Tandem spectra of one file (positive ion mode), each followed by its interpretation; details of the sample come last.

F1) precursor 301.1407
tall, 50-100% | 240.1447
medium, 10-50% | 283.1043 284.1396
Ion formula C16H22NaO4+; adduct and structure open. This ion alone may not settle the call. Much of the strong signal is not assigned to this ion. Eluted at 182 s.

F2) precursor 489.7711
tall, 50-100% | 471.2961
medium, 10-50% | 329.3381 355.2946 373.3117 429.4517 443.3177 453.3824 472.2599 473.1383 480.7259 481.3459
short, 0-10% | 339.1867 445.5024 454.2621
Reads as inorganic or metal-containing ion. This scan alone may not settle the call. Eluted at 209 s.

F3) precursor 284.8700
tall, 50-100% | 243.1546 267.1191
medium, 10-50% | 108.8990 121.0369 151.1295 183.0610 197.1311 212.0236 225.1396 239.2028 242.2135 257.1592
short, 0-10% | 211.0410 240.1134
Reads as inorganic or metal-containing ion. This scan alone may not settle the call. Eluted at 199 s.

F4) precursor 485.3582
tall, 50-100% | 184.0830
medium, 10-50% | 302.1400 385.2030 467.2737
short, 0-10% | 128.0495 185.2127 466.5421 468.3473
Ion formula C26H49N2O6+; adduct and structure open. This scan alone may not settle the call. Eluted at 212 s.

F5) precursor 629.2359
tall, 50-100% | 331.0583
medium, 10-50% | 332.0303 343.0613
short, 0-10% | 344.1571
Formula candidates: C29H42O13P+ 0.14. Eluted at 176 s.

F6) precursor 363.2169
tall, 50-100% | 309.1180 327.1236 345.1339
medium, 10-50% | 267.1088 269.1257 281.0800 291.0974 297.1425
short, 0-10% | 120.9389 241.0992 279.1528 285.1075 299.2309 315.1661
Best ion formula, uncertain: C21H31O5+. This scan alone may not settle the call. Much of the strong signal is not assigned to this ion. Eluted at 179 s.

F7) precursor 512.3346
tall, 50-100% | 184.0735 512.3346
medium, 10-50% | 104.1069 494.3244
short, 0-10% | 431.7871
Tentatively the lipid LPC 16:0;O (C24H50NO8P, [M+H]+). Eluted at 213 s.
Annotated peaks: 104.1069 C5H14NO+; 184.0735 C5H15NO4P+; 494.3244 C24H49NO7P+; 512.3346 C24H51NO8P+ precursor

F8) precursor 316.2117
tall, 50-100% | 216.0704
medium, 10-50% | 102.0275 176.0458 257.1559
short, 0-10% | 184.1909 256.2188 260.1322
Ion formula C16H30NO5+; adduct and structure open. This scan alone may not settle the call. Much of the strong signal is not assigned to this ion. Eluted at 186 s.

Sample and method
Species: Homo sapiens
Acquired on: LTQ Velos ETD
Sample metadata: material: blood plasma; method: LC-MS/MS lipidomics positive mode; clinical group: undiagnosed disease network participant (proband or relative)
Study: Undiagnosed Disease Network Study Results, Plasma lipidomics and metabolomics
